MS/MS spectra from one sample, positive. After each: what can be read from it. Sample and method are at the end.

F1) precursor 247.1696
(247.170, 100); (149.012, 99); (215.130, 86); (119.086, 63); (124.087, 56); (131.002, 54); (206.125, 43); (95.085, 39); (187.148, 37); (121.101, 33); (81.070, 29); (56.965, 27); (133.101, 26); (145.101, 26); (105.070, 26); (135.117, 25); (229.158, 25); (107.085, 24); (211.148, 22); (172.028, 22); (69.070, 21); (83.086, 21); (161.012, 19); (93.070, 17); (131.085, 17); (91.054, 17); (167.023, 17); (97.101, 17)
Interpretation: Tentative composition C16H23O2+. tR 397 s.
Annotated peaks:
- 69.070 C5H9+
- 81.070 C6H9+
- 83.086 C6H11+
- 91.054 C7H7+
- 93.070 C7H9+
- 95.085 C7H11+
- 97.101 C7H13+
- 105.070 C8H9+
- 107.085 C8H11+
- 119.086 C9H11+
- 121.101 C9H13+
- 131.085 C10H11+
- 133.101 C10H13+
- 135.117 C10H15+
- 145.101 C11H13+
- 187.148 C14H19+ (C2H4O2 lost)
- 211.148 C16H19+ (2 H2O lost)
- 229.158 C16H21O+ (H2O lost)
- 247.170 C16H23O2+ precursor

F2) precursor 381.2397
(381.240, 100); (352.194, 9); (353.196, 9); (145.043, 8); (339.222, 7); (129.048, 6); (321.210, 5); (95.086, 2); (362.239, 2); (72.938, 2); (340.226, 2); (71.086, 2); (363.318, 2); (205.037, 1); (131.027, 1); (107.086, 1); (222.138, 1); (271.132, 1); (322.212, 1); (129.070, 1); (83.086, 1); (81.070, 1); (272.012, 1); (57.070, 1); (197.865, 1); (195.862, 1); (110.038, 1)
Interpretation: Tentative composition C23H34NaO3+. Another ion of the same compound would help confirm this. tR 444 s.

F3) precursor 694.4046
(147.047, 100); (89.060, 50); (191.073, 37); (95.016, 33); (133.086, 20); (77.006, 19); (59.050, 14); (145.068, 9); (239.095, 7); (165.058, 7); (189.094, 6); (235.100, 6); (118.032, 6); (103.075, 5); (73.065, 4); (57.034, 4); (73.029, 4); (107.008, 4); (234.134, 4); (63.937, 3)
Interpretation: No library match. No confident formula. Small ions: 133.086 C6H13O3+, 89.060 C4H9O2+, 59.050 C3H7O+. tR 435 s.

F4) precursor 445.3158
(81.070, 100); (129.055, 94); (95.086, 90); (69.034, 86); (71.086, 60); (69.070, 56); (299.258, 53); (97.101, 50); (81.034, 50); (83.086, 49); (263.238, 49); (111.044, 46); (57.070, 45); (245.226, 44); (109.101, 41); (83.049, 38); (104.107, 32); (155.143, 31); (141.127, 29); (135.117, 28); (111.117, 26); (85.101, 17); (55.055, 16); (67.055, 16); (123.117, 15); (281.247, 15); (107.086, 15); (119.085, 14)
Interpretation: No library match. No confident formula. Mass differences fit C6H10O4 to 299.258. Small ions: 155.143 C10H19O+, 135.117 C10H15+, 129.055 C6H9O3+, 123.117 C9H15+, 119.085 C9H11+, 111.117 C8H15+, 111.044 C6H7O2+, 109.101 C8H13+, 107.086 C8H11+, 104.107 C5H14NO+, 97.101 C7H13+, 95.086 C7H11+, 85.101 C6H13+, 83.086 C6H11+, 83.049 C5H7O+, 81.070 C6H9+, 81.034 C5H5O+, 71.086 C5H11+, 69.070 C5H9+, 69.034 C4H5O+, 67.055 C5H7+, 57.070 C4H9+, 55.055 C4H7+. tR 385 s.

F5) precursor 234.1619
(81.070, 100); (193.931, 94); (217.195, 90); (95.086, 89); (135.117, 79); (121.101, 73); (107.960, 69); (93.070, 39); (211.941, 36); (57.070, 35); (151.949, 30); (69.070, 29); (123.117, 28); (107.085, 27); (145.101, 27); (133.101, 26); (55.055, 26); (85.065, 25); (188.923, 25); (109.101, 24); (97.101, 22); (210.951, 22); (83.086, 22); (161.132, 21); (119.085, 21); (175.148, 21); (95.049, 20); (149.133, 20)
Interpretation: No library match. No confident formula. Small ions: 161.132 C12H17+, 149.133 C11H17+, 135.117 C10H15+, 133.101 C10H13+, 123.117 C9H15+, 121.101 C9H13+, 119.085 C9H11+, 109.101 C8H13+, 107.085 C8H11+, 97.101 C7H13+, 95.086 C7H11+, 95.049 C6H7O+, 93.070 C7H9+, 85.065 C5H9O+, 83.086 C6H11+, 81.070 C6H9+, 69.070 C5H9+, 57.070 C4H9+, 55.055 C4H7+. tR 342 s.

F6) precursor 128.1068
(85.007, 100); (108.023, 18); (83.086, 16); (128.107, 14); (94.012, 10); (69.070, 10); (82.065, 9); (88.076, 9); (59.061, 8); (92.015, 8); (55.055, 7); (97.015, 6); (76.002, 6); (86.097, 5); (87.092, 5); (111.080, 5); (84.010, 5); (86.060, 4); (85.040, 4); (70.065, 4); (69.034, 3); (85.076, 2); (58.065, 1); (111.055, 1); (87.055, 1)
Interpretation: The ion is C7H14NO+. Some main peaks are unassigned, so the spectrum may be mixed. tR 440 s.

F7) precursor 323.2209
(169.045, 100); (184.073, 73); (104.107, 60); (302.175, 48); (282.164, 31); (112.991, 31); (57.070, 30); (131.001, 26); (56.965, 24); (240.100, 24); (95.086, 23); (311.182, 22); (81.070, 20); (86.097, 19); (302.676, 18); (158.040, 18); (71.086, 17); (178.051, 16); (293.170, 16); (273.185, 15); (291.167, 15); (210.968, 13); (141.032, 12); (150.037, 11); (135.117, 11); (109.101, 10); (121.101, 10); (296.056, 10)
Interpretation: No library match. No confident formula. Small ions: 135.117 C10H15+, 121.101 C9H13+, 109.101 C8H13+, 104.107 C5H14NO+, 95.086 C7H11+, 86.097 C5H12N+, 81.070 C6H9+, 71.086 C5H11+, 57.070 C4H9+. tR 413 s.

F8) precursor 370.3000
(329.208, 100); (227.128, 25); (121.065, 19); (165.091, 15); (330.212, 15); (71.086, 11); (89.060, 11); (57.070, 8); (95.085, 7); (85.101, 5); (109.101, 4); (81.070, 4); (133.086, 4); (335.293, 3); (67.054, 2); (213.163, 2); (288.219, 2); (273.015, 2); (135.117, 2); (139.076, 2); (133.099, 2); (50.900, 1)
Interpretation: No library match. No confident formula. Small ions: 121.065 C8H9O+, 95.085 C7H11+, 89.060 C4H9O2+, 71.086 C5H11+, 57.070 C4H9+. tR 419 s.

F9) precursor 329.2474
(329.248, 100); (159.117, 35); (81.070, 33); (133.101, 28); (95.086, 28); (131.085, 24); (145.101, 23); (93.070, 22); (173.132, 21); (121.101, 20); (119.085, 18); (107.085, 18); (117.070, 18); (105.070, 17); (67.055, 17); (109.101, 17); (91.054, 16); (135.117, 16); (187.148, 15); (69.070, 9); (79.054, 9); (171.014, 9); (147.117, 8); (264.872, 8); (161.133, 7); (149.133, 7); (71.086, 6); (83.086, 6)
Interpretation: Probably FA 22:5;O, C22H34O3, as [M+H-H2O]+. tR 405 s.
Annotated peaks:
- 67.055 C5H7+
- 69.070 C5H9+
- 71.086 C5H11+
- 79.054 C6H7+
- 81.070 C6H9+
- 83.086 C6H11+
- 91.054 C7H7+
- 93.070 C7H9+
- 95.086 C7H11+
- 105.070 C8H9+
- 107.085 C8H11+
- 109.101 C8H13+
- 117.070 C9H9+
- 119.085 C9H11+
- 121.101 C9H13+
- 131.085 C10H11+
- 133.101 C10H13+
- 135.117 C10H15+
- 145.101 C11H13+
- 147.117 C11H15+
- 149.133 C11H17+
- 159.117 C12H15+
- 161.133 C12H17+
- 173.132 C13H17+
- 187.148 C14H19+
- 329.248 C22H33O2+ precursor

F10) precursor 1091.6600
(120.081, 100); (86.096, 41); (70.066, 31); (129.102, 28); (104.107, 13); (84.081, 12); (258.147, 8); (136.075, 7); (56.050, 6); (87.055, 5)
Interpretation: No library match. No confident formula. Small ions: 129.102 C6H13N2O+, 120.081 C8H10N+, 104.107 C5H14NO+, 87.055 C3H7N2O+, 86.096 C5H12N+, 84.081 C5H10N+, 70.066 C4H8N+, 56.050 C3H6N+. tR 348 s.

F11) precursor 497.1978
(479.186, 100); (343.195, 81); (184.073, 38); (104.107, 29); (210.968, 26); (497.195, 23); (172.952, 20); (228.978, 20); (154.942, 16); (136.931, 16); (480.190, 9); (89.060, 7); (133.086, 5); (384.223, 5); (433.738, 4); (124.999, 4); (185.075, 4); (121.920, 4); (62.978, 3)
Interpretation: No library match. No confident formula. Mass differences fit H2O to 479.186. Small ions: 104.107 C5H14NO+, 89.060 C4H9O2+. tR 357 s.

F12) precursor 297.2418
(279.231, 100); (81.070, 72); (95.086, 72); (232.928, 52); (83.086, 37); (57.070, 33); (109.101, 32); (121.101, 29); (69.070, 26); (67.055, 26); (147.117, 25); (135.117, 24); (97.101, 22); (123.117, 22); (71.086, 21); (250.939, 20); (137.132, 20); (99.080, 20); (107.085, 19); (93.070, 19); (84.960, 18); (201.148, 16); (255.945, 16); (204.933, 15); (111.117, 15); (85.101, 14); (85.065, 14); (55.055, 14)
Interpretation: A weak lead: FA 18:2;O, C18H32O3, [M+H]+. tR 389 s.
Annotated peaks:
- 55.055 C4H7+
- 57.070 C4H9+
- 67.055 C5H7+
- 69.070 C5H9+
- 71.086 C5H11+
- 81.070 C6H9+
- 83.086 C6H11+
- 85.065 C5H9O+
- 85.101 C6H13+
- 93.070 C7H9+
- 95.086 C7H11+
- 97.101 C7H13+
- 99.080 C6H11O+
- 107.085 C8H11+
- 109.101 C8H13+
- 111.117 C8H15+
- 121.101 C9H13+
- 123.117 C9H15+
- 135.117 C10H15+
- 137.132 C10H17+
- 147.117 C11H15+
- 201.148 C11H21O3+ (C7H12 lost)
- 279.231 C18H31O2+ (H2O lost)

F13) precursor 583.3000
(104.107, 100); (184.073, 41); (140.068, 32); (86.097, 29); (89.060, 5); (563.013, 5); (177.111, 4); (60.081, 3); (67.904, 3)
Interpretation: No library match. No confident formula. Small ions: 104.107 C5H14NO+, 86.097 C5H12N+. tR 365 s.

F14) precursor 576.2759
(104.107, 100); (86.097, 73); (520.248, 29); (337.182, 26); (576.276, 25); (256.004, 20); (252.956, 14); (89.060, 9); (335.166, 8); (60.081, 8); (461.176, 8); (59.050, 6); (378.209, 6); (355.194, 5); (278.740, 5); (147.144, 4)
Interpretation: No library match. No confident formula. Small ions: 104.107 C5H14NO+, 89.060 C4H9O2+, 86.097 C5H12N+, 60.081 C3H10N+, 59.050 C3H7O+. tR 385 s.

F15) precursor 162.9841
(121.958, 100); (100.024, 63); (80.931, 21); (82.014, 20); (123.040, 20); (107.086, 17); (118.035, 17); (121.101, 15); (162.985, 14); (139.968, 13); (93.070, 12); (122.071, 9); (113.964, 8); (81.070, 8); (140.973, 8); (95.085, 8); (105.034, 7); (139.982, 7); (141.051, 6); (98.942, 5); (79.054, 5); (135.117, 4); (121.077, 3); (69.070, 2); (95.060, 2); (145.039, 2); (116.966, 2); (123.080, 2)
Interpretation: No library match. No confident formula. tR 426 s.

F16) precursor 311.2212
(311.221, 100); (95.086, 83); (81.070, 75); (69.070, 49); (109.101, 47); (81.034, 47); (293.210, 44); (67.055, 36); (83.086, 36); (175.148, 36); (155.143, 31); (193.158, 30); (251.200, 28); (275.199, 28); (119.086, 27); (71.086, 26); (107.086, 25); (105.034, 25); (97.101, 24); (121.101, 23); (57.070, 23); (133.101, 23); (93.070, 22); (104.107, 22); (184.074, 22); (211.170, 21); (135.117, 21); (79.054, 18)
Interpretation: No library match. No confident formula. Mass differences fit H2O to 293.210, C2H4O2 to 251.200. Small ions: 155.143 C10H19O+, 135.117 C10H15+, 133.101 C10H13+, 121.101 C9H13+, 119.086 C9H11+, 109.101 C8H13+, 107.086 C8H11+, 104.107 C5H14NO+, 97.101 C7H13+, 95.086 C7H11+, 93.070 C7H9+, 83.086 C6H11+, 81.070 C6H9+, 81.034 C5H5O+, 79.054 C6H7+, 71.086 C5H11+, 69.070 C5H9+, 67.055 C5H7+, 57.070 C4H9+. tR 346 s.

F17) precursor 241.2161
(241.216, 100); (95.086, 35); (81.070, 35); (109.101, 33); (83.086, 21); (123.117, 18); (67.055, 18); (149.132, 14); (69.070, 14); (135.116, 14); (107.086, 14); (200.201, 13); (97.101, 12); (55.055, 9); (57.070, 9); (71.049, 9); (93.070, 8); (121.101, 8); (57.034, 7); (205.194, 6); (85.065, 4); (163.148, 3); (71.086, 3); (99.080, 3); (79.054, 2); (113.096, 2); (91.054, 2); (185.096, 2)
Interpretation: Ion C15H29O2+, likely [M+H]+ of C15H28O2; structure open. tR 382 s.
Annotated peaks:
- 55.055 C4H7+
- 57.034 C3H5O+
- 57.070 C4H9+
- 67.055 C5H7+
- 69.070 C5H9+
- 71.049 C4H7O+
- 71.086 C5H11+
- 79.054 C6H7+
- 81.070 C6H9+
- 83.086 C6H11+
- 85.065 C5H9O+
- 91.054 C7H7+
- 93.070 C7H9+
- 95.086 C7H11+
- 97.101 C7H13+
- 99.080 C6H11O+
- 107.086 C8H11+
- 109.101 C8H13+
- 113.096 C7H13O+
- 121.101 C9H13+
- 123.117 C9H15+
- 163.148 C12H19+ (C3H10O2 lost)
- 205.194 C15H25+ (2 H2O lost)
- 241.216 C15H29O2+ precursor

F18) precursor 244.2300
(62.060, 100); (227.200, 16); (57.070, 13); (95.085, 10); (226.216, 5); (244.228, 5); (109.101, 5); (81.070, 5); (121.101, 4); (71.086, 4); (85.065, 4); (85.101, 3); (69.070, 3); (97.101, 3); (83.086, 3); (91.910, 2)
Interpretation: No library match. No confident formula. tR 341 s.

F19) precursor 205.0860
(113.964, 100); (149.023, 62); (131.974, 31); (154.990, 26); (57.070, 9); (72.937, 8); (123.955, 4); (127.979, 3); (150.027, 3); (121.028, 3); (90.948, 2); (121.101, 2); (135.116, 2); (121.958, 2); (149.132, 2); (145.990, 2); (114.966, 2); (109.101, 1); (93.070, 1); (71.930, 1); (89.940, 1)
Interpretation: The ion is C12H13O3+. Some main peaks are unassigned, so the spectrum may be mixed. tR 408 s.

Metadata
Source: Mus musculus
Acquired on: Q Exactive
Study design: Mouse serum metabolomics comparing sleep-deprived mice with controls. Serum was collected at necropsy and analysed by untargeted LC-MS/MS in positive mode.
Health: healthy
Treatment: control (no sleep deprivation)
Extract: methanol-water (4:1)
Method: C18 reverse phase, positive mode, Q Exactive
Strain: C57BL/6N
Material: serum
Dataset: ONR Primary - plasma
